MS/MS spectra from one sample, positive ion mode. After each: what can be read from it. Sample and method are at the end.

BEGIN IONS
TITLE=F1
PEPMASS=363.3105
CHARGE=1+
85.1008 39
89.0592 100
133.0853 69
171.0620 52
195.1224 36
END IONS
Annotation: [M+H]+ of C20H42O5; a weak lead is 3,6,9,12-Tetraoxatetracosan-1-ol, CCCCCCCCCCCCOCCOCCOCCOCCO or something close to it. (p = 0.51). Observed at 9.8 min.
Structure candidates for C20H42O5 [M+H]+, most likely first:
  0.51 3,6,9,12-Tetraoxatetracosan-1-ol, CCCCCCCCCCCCOCCOCCOCCOCCO
  0.49 not listed
Peak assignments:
  85.1008 = C6H13+
  195.1224 = C8H19O5+

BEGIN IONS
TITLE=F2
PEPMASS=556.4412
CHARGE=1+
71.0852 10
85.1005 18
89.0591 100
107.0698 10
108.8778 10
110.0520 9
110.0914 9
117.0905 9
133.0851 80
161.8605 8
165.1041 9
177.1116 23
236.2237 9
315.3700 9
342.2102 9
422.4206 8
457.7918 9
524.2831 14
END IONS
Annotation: [M+NH4]+ of C28H58O9; a weak lead is Octaethylene glycol monododecyl ether, CCCCCCCCCCCCOCCOCCOCCOCCOCCOCCOCCOCCO or something close to it. Likely class: Organooxygen compounds. (p = 0.59). Observed at 10.0 min.
Structure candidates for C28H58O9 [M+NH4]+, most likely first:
  0.59 Octaethylene glycol monododecyl ether, CCCCCCCCCCCCOCCOCCOCCOCCOCCOCCOCCOCCO
  0.41 not listed
Peak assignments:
  71.0852 = C5H11+
  85.1005 = C6H13+
  89.0591 = C4H9O2+
  107.0698 = C4H11O3+
  117.0905 = C6H13O2+
  177.1116 = C8H17O4+
  342.2102 = C14H32NO8+

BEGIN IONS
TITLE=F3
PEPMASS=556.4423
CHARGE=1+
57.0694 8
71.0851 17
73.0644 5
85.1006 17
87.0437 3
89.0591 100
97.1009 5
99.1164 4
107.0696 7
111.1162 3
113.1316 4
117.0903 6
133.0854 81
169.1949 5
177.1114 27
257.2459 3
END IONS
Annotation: [M+NH4]+ of C28H58O9; probably Octaethylene glycol monododecyl ether, CCCCCCCCCCCCOCCOCCOCCOCCOCCOCCOCCOCCO or a near isomer. (p = 0.74). Observed at 10.1 min.
Structure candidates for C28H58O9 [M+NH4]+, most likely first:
  0.74 Octaethylene glycol monododecyl ether, CCCCCCCCCCCCOCCOCCOCCOCCOCCOCCOCCOCCO
  0.26 not listed
Peak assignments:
  57.0694 = C4H9+
  71.0851 = C5H11+
  73.0644 = C4H9O+
  85.1006 = C6H13+
  89.0591 = C4H9O2+
  97.1009 = C7H13+
  107.0696 = C4H11O3+
  117.0903 = C6H13O2+
  169.1949 = C12H25+
  177.1114 = C8H17O4+

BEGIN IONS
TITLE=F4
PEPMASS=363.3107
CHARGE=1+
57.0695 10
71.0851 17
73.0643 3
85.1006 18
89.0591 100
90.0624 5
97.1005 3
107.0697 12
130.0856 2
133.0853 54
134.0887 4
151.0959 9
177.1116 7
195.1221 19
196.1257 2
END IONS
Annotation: [M+H]+ of C20H42O5; a weak lead is 3,6,9,12-Tetraoxatetracosan-1-ol, CCCCCCCCCCCCOCCOCCOCCOCCO or something close to it. Likely class: Organooxygen compounds. (p = 0.66). Observed at 10.2 min.
Structure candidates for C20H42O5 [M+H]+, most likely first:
  0.66 3,6,9,12-Tetraoxatetracosan-1-ol, CCCCCCCCCCCCOCCOCCOCCOCCO
  0.34 not listed
Peak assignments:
  57.0695 = C4H9+
  71.0851 = C5H11+
  85.1006 = C6H13+
  107.0697 = C4H11O3+
  151.0959 = C6H15O4+
  195.1221 = C8H19O5+

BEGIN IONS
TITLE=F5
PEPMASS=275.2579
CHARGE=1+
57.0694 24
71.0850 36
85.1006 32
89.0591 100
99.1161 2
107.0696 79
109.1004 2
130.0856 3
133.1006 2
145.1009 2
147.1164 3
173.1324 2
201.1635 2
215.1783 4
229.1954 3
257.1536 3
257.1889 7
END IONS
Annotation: [M+H]+ of C16H34O3; probably 2-(2-dodecoxyethoxy)ethanol, CCCCCCCCCCCCOCCOCCO or a near isomer. (p = 0.75). Observed at 10.2 min.
Structure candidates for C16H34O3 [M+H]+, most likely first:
  0.75 2-(2-dodecoxyethoxy)ethanol, CCCCCCCCCCCCOCCOCCO
  0.25 not listed
Peak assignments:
  57.0694 = C4H9+
  71.0850 = C5H11+
  85.1006 = C6H13+
  107.0696 = C4H11O3+

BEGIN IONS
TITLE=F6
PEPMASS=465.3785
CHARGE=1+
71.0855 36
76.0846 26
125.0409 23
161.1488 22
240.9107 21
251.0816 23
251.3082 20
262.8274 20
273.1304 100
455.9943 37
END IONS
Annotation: Ion formula probably C25H53O7+. This scan alone may not settle the call. Observed at 10.3 min.

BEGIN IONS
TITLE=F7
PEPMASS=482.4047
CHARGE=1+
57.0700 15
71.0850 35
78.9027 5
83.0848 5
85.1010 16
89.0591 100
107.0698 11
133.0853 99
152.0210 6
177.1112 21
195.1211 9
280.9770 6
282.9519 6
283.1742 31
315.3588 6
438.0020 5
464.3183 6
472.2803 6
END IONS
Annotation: Likely formula C25H52O7 ([M+NH4]+, ion C25H56NO7+). Likely class: Organooxygen compounds. (p = 0.88). Observed at 10.3 min.
Structure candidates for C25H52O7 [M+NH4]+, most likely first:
  0.28 CCCCCCCCCCCCCOCCOCCOCCOCCOCCOCCO
  0.06 CCCCCCCCCCCC(C)OCCOCCOCCOCCOCCOCCO (in silico)
  0.66 not listed
Peak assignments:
  57.0700 = C4H9+
  71.0850 = C5H11+
  83.0848 = C6H11+
  85.1010 = C6H13+
  107.0698 = C4H11O3+
  195.1211 = C8H19O5+
  283.1742 = C12H27O7+

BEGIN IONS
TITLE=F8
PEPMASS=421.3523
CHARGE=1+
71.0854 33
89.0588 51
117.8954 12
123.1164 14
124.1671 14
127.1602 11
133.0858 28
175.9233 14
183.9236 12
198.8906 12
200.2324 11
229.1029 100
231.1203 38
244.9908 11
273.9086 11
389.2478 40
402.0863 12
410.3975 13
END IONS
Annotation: The ion is C23H49O6+. This scan alone may not settle the call. Observed at 10.3 min.

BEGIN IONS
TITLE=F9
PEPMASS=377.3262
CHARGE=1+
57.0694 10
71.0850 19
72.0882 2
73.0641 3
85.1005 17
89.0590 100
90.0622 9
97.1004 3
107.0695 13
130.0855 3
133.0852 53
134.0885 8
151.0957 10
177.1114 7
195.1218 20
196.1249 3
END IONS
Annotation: [M+H]+ of C21H44O5; a weak lead is 2-[2-[2-(2-tridecoxyethoxy)ethoxy]ethoxy]ethanol, CCCCCCCCCCCCCOCCOCCOCCOCCO or something close to it. (p = 0.58). Observed at 10.5 min.
Structure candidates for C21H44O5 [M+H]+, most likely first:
  0.58 2-[2-[2-(2-tridecoxyethoxy)ethoxy]ethoxy]ethanol, CCCCCCCCCCCCCOCCOCCOCCOCCO
  0.42 not listed
Peak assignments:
  57.0694 = C4H9+
  71.0850 = C5H11+
  85.1005 = C6H13+
  107.0695 = C4H11O3+
  151.0957 = C6H15O4+
  195.1218 = C8H19O5+

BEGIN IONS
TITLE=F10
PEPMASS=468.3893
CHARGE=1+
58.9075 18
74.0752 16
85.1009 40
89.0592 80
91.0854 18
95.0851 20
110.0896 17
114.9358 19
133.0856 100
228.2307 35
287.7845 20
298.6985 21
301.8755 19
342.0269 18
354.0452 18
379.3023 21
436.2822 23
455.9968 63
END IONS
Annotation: Ion formula probably C24H54NO7+. (p = 0.59). Observed at 10.5 min.
Peak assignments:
  85.1009 = C6H13+
  95.0851 = C7H11+
  228.2307 = C14H30NO+
  379.3023 = C20H43O6+ (loss of C4H11NO)

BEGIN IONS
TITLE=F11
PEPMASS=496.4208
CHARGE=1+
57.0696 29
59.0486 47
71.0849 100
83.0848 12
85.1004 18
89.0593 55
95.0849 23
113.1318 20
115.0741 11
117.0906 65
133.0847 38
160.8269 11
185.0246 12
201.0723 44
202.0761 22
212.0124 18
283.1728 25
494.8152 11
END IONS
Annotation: [M+NH4]+ of C26H54O7; a weak lead is 3,6,9,12,15,18-Hexaoxadotriacontan-1-ol, CCCCCCCCCCCCCCOCCOCCOCCOCCOCCOCCO or something close to it. (p = 0.50). Observed at 10.6 min.
Structure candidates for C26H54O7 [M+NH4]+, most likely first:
  0.34 3,6,9,12,15,18-Hexaoxadotriacontan-1-ol, CCCCCCCCCCCCCCOCCOCCOCCOCCOCCOCCO
  0.03 CCCCCCCCCCCCCOCC(C)OCCOCCOCCOCCOCCO (in silico)
  0.03 CCCCCCCCCCCCC(C)OCCOCCOCCOCCOCCOCCO (in silico)
  0.60 not listed
Peak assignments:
  57.0696 = C4H9+
  59.0486 = C3H7O+
  71.0849 = C5H11+
  83.0848 = C6H11+
  85.1004 = C6H13+
  95.0849 = C7H11+
  113.1318 = C8H17+
  115.0741 = C6H11O2+
  117.0906 = C6H13O2+
  283.1728 = C12H27O7+

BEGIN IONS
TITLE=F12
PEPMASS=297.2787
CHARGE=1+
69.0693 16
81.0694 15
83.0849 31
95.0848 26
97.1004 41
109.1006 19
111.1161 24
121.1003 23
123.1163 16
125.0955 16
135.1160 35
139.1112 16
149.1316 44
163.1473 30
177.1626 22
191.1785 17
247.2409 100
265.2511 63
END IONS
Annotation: Likely formula C19H36O2 ([M+H]+, ion C19H37O2+). Likely class: Fatty Acyls. (p = 0.84). Observed at 10.6 min.
Peak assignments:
  69.0693 = C5H9+
  81.0694 = C6H9+
  83.0849 = C6H11+
  95.0848 = C7H11+
  97.1004 = C7H13+
  109.1006 = C8H13+
  111.1161 = C8H15+
  121.1003 = C9H13+
  123.1163 = C9H15+
  125.0955 = C8H13O+
  135.1160 = C10H15+
  139.1112 = C9H15O+
  149.1316 = C11H17+
  163.1473 = C12H19+
  247.2409 = C18H31+ (loss of CH6O2)
  265.2511 = C18H33O+ (loss of CH4O)

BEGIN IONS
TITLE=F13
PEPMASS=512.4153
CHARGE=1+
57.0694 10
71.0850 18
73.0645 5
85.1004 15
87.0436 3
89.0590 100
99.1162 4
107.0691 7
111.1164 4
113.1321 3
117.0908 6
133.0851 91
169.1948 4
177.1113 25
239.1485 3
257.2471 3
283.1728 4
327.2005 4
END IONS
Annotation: [M+NH4]+ of C26H54O8; a weak lead is Dodecylheptaglycol, CCCCCCCCCCCCOCCOCCOCCOCCOCCOCCOCCO or something close to it. Likely class: Organooxygen compounds. (p = 0.68). Observed at 10.8 min.
Structure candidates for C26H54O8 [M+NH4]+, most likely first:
  0.68 Dodecylheptaglycol, CCCCCCCCCCCCOCCOCCOCCOCCOCCOCCOCCO
  0.32 not listed
Peak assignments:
  57.0694 = C4H9+
  71.0850 = C5H11+
  73.0645 = C4H9O+
  85.1004 = C6H13+
  89.0590 = C4H9O2+
  99.1162 = C7H15+
  107.0691 = C4H11O3+
  117.0908 = C6H13O2+
  177.1113 = C8H17O4+
  283.1728 = C12H27O7+
  327.2005 = C14H31O8+

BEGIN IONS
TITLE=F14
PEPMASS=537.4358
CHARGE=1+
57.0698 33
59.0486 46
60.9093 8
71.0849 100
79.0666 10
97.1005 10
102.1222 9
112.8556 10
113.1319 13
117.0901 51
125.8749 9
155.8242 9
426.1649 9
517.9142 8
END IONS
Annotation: Likely formula C29H60O8 ([M+H]+, ion C29H61O8+). (p = 0.87). Observed at 10.8 min.
Structure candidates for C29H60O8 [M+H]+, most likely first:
  0.16 CCCCCCCCOCC(C)OCC(C)OCC(C)OCC(C)OCC(C)OCC(C)OCC(C)O (in silico)
  0.84 not listed
Peak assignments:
  57.0698 = C4H9+
  59.0486 = C3H7O+
  71.0849 = C5H11+
  97.1005 = C7H13+
  113.1319 = C8H17+
  117.0901 = C6H13O2+

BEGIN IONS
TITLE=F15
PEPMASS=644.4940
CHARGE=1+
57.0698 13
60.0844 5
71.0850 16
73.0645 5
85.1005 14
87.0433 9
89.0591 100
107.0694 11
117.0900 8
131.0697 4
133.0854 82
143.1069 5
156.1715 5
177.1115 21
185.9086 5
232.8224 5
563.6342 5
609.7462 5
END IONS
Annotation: [M+NH4]+ of C32H66O11; a weak lead is CCCCCCCCCCCCOCCOCCOCCOCCOCCOCCOCCOCCOCCOCCO or something close to it. Likely class: Organooxygen compounds. (p = 0.52). Observed at 10.9 min.
Structure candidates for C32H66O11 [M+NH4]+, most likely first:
  0.52 CCCCCCCCCCCCOCCOCCOCCOCCOCCOCCOCCOCCOCCOCCO
  0.48 not listed
Peak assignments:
  57.0698 = C4H9+
  71.0850 = C5H11+
  73.0645 = C4H9O+
  85.1005 = C6H13+
  87.0433 = C4H7O2+
  89.0591 = C4H9O2+
  107.0694 = C4H11O3+
  117.0900 = C6H13O2+
  131.0697 = C6H11O3+
  177.1115 = C8H17O4+

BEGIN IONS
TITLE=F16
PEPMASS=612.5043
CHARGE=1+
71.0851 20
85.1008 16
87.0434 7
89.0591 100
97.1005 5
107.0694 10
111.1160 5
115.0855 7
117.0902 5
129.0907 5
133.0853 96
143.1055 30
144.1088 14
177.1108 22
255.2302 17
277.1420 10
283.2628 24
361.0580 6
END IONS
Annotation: [M+NH4]+ of C32H66O9; a weak lead is CCCCCCCCCCCCCCCCOCCOCCOCCOCCOCCOCCOCCOCCO or something close to it. Likely class: Organooxygen compounds. (p = 0.67). Observed at 11.1 min.
Structure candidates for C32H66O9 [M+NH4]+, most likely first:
  0.67 CCCCCCCCCCCCCCCCOCCOCCOCCOCCOCCOCCOCCOCCO
  0.33 not listed
Peak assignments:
  71.0851 = C5H11+
  85.1008 = C6H13+
  87.0434 = C4H7O2+
  97.1005 = C7H13+
  107.0694 = C4H11O3+
  111.1160 = C8H15+
  117.0902 = C6H13O2+
  129.0907 = C7H13O2+
  143.1055 = C8H15O2+
  255.2302 = C16H31O2+

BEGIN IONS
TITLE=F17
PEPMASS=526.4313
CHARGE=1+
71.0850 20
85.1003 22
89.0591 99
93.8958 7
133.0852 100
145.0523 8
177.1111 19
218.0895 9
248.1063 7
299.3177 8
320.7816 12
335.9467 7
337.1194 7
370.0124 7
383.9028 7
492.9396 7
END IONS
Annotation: [M+NH4]+ of C27H56O8; a weak lead is CCCCCCCCCCCCCOCCOCCOCCOCCOCCOCCOCCO or something close to it. (p = 0.66). Observed at 11.4 min.
Structure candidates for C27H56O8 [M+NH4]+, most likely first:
  0.66 CCCCCCCCCCCCCOCCOCCOCCOCCOCCOCCOCCO
  0.04 CC(C)CCCCCCCCCCOCCOCCOCCOCCOCCOCCOCCO
  0.30 not listed
Peak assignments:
  71.0850 = C5H11+
  85.1003 = C6H13+

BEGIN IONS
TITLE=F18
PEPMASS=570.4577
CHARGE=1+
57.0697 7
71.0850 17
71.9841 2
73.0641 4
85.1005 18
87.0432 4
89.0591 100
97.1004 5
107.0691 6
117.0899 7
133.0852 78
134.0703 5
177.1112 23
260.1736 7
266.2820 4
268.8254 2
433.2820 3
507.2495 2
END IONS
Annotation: Likely formula C29H60O9 ([M+NH4]+, ion C29H64NO9+). Likely class: Organooxygen compounds. (p = 0.96). Observed at 11.5 min.
Structure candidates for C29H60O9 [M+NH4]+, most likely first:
  0.22 CCCCCCCCCCCCCOCCOCCOCCOCCOCCOCCOCCOCCO
  0.15 CCCCCCCCCCCC(C)OCCOCCOCCOCCOCCOCCOCCOCCO
  0.63 not listed
Peak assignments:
  57.0697 = C4H9+
  71.0850 = C5H11+
  85.1005 = C6H13+
  87.0432 = C4H7O2+
  89.0591 = C4H9O2+
  97.1004 = C7H13+
  107.0691 = C4H11O3+
  117.0899 = C6H13O2+
  177.1112 = C8H17O4+
  266.2820 = C18H36N+

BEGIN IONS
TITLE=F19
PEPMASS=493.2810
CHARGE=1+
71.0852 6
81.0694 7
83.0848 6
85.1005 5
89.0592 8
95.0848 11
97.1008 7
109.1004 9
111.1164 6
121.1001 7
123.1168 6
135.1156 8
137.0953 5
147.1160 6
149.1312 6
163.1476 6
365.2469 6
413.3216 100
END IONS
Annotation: Ion formula probably C22H46NaO8S+. (p = 0.68). Observed at 11.7 min.
Structure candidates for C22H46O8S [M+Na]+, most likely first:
  0.17 CCCCCCCCCCCCCCOCCOCCOCCOCCOS(=O)(=O)O
  0.03 CCCCCCCCCCCCCCCCOCC(O)COCC(O)COS(=O)(=O)O (in silico)
  0.80 not listed
Peak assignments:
  71.0852 = C5H11+
  81.0694 = C6H9+
  83.0848 = C6H11+
  85.1005 = C6H13+
  89.0592 = C4H9O2+
  95.0848 = C7H11+
  97.1008 = C7H13+
  109.1004 = C8H13+
  111.1164 = C8H15+
  121.1001 = C9H13+
  123.1168 = C9H15+
  135.1156 = C10H15+
  137.0953 = C9H13O+
  147.1160 = C11H15+
  149.1312 = C11H17+
  163.1476 = C12H19+
  413.3216 = C22H46NaO5+ (loss of SO3)

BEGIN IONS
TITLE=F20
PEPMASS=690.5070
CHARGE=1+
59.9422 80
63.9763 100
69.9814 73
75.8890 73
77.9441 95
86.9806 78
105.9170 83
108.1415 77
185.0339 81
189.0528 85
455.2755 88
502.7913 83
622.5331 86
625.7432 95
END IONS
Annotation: Reads as inorganic or metal-containing ion. (p = 0.65). Observed at 12.0 min.

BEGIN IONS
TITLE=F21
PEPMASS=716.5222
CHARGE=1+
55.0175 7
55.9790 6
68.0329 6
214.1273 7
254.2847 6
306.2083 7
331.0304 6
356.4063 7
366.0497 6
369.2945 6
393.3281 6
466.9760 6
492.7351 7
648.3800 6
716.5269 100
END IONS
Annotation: Ion formula probably C39H75NO8P+. Observed at 12.3 min.

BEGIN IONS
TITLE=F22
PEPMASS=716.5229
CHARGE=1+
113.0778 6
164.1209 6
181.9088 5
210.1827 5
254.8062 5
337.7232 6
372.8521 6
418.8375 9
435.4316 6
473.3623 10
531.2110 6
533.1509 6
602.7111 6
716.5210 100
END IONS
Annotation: Ion formula probably C39H75NO8P+. This scan alone may not settle the call. Observed at 12.4 min.

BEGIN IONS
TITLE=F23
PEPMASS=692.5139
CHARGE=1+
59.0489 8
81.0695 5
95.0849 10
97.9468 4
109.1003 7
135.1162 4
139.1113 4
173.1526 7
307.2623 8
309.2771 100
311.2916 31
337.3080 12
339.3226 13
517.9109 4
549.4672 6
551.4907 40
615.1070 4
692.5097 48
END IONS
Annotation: Neutral losses: C2H8NO4P to 551.4907. By mass alone: 173.1526 C10H21O2+, 109.1003 C8H13+, 95.0849 C7H11+, 59.0489 C3H7O+. Tentative formulas, best first: C46H66N3O2+ 0.12. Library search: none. Observed at 12.6 min.

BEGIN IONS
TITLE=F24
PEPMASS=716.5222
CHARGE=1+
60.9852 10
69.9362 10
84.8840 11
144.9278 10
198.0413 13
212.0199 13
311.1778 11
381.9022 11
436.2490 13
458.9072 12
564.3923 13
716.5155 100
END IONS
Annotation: The ion is C39H75NO8P+. This scan alone may not settle the call. Observed at 12.6 min.

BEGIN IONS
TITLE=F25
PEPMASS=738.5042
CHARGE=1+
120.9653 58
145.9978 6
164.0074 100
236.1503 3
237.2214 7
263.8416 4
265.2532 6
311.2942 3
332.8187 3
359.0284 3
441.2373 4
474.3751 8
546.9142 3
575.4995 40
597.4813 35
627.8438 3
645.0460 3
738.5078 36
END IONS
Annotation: Likely the lipid PE 34:2 (C39H74NO8P, [M+Na]+). Another ion of the same compound would help confirm this. (p = 0.77). Observed at 12.6 min.
Peak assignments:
  145.9978 = C2H6NNaO3P+
  164.0074 = C2H8NNaO4P+
  597.4813 = C37H66NaO4+
  738.5078 = C39H74NNaO8P+ (precursor)

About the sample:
Source given for the study: environmental samples
MS platform: LTQ Orbitrap Elite
Material: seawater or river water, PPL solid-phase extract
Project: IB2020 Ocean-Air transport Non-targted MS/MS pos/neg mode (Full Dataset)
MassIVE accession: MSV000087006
